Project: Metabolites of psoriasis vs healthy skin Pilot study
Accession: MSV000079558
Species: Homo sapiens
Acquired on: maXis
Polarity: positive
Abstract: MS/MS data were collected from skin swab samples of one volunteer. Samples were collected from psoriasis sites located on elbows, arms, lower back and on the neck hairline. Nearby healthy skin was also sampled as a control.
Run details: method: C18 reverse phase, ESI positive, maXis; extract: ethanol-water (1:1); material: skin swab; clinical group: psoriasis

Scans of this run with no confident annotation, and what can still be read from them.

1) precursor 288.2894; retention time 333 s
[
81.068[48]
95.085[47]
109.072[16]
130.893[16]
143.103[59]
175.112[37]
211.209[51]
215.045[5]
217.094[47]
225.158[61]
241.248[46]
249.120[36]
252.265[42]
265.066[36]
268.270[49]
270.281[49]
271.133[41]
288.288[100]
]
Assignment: Ion formula C17H38NO2+; adduct and structure open. A better scan would help confirm this. Some main peaks are unassigned, so the spectrum may be mixed.

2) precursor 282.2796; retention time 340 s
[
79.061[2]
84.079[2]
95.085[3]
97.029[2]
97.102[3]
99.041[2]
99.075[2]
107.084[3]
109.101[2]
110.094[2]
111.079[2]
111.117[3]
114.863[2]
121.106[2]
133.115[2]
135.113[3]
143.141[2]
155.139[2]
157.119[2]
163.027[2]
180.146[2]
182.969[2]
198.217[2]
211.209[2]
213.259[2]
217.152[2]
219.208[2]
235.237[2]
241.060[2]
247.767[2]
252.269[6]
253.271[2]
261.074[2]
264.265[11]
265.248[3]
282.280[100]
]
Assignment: Ion formula C18H36NO+; adduct and structure open.

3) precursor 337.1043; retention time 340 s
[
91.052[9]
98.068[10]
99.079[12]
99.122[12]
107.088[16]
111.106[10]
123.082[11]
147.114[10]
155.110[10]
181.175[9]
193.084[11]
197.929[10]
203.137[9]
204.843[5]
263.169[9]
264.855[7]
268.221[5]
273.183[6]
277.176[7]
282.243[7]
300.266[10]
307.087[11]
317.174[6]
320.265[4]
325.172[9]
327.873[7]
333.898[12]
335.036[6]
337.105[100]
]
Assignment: Ion formula C18H18NaO5+; adduct and structure open. Another ion of the same compound would help confirm this.

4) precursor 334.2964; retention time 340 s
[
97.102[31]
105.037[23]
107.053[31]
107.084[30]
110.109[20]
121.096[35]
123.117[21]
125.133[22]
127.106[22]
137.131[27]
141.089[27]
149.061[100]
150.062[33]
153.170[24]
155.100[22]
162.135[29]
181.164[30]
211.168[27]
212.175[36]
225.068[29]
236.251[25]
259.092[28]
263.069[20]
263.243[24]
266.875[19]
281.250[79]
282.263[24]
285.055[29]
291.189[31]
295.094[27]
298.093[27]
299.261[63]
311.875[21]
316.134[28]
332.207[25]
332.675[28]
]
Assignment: Ion formula probably C18H40NO4+. Some main peaks are unassigned, so the spectrum may be mixed.

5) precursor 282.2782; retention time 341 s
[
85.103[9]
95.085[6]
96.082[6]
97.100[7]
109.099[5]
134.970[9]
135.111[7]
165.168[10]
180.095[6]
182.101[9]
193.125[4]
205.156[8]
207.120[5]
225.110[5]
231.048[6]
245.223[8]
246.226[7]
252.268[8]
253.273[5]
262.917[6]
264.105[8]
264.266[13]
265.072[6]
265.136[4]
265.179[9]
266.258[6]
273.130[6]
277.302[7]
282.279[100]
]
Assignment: Ion formula C18H36NO+; adduct and structure open. A better scan would help confirm this.

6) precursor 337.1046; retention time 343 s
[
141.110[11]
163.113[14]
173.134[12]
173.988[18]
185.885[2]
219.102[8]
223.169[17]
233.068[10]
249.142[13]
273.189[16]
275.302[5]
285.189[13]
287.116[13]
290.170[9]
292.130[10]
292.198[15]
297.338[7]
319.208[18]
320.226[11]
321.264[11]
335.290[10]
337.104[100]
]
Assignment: Ion formula probably C18H18NaO5+. Another ion of the same compound would help confirm this.

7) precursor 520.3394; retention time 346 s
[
95.007[7]
98.986[8]
99.039[7]
107.968[6]
145.897[7]
149.061[38]
149.093[8]
155.105[6]
184.075[100] C12H10NO+
185.076[7]
189.092[8] C12H13O2+
193.084[8]
193.129[6]
201.088[7] C6H18O5P+
213.117[7]
217.082[6]
217.158[6] C15H21O+
239.036[8]
267.053[7]
275.171[8]
277.213[7]
292.195[6]
293.099[6]
307.129[6] C13H24O6P+
344.305[6]
361.229[7]
371.081[8]
395.244[6]
431.217[7]
498.496[7]
501.341[8]
503.256[6]
507.497[7]
510.006[9]
518.325[6]
520.338[38] precursor
]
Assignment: Ion formula probably C26H51NO7P+. A better scan would help confirm this.

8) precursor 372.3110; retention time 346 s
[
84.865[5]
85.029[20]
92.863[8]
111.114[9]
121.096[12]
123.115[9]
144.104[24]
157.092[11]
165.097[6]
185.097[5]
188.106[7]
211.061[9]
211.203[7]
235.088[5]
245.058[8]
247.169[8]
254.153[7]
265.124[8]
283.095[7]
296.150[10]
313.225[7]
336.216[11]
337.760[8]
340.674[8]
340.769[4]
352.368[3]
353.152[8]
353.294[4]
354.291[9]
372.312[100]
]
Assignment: Ion formula probably C21H42NO4+.

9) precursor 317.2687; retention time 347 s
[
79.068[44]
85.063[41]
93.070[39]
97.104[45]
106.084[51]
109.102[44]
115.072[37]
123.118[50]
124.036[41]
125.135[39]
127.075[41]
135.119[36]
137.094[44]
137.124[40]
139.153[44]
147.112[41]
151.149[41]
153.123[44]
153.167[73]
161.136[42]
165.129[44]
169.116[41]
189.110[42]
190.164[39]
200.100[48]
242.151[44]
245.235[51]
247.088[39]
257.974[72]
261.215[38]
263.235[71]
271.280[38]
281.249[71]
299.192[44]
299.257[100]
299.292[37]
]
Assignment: Ion formula C18H37O4+; adduct and structure open. Some main peaks are unassigned, so the spectrum may be mixed.

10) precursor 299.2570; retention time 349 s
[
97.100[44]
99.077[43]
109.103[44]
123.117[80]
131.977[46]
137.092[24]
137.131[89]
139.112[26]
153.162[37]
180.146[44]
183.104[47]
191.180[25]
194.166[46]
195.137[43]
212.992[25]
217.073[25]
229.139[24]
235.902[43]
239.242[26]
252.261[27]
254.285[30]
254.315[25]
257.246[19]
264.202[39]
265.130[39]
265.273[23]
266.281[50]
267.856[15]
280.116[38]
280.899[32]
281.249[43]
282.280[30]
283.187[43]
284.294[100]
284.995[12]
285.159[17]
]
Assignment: Ion formula probably C18H35O3+. A better scan would help confirm this. Some main peaks are unassigned, so the spectrum may be mixed.

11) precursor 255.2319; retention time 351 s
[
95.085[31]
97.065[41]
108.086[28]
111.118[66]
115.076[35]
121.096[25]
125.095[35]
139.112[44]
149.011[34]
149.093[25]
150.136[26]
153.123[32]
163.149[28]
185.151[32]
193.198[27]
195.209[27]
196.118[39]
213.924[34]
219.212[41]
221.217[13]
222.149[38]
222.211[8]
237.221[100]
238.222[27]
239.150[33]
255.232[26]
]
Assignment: C16H31O2+; most likely C16H30O2 as [M+H]+. No structure assigned. Some main peaks are unassigned, so the spectrum may be mixed.

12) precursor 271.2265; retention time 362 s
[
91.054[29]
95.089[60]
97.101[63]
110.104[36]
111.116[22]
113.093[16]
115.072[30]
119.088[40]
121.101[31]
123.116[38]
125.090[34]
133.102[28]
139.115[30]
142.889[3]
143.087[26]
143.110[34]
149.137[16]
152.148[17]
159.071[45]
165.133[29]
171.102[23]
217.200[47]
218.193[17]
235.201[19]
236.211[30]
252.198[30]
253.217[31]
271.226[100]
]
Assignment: Ion formula C16H31O3+; adduct and structure open. Some main peaks are unassigned, so the spectrum may be mixed.

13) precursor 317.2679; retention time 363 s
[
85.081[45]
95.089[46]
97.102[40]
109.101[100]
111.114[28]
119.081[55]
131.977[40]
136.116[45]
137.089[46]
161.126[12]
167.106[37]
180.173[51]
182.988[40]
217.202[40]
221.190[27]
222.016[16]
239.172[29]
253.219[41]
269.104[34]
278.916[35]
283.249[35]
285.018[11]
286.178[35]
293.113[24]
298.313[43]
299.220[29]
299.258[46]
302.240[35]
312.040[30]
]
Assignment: Small ions: 109.101 C8H13+.

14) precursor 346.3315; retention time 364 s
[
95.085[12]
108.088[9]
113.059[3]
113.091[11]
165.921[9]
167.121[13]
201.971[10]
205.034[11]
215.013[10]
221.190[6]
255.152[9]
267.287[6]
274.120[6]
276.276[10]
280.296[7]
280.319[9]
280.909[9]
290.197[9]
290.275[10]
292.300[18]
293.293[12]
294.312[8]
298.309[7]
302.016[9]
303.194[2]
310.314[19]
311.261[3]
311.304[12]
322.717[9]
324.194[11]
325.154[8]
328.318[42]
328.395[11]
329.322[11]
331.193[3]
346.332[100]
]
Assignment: Ion formula probably C20H44NO3+.

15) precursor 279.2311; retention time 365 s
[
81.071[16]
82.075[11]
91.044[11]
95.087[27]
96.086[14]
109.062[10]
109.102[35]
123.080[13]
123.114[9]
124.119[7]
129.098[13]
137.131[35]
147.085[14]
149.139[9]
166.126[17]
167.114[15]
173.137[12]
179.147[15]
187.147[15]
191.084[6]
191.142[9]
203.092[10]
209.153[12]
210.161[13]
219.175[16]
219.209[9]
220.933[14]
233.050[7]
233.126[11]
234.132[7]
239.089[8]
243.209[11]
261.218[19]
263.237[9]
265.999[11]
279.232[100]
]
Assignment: Ion formula probably C18H31O2+.

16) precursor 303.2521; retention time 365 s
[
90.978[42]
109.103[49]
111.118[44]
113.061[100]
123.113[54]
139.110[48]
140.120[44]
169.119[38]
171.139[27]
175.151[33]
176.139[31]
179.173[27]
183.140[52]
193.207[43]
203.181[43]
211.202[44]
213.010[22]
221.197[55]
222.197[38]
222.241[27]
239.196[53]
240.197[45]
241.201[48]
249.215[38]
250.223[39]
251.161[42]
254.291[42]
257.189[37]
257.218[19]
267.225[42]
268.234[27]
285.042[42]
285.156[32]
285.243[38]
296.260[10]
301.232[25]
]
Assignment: Ion formula probably C17H35O4+. A better scan would help confirm this. Some main peaks are unassigned, so the spectrum may be mixed.
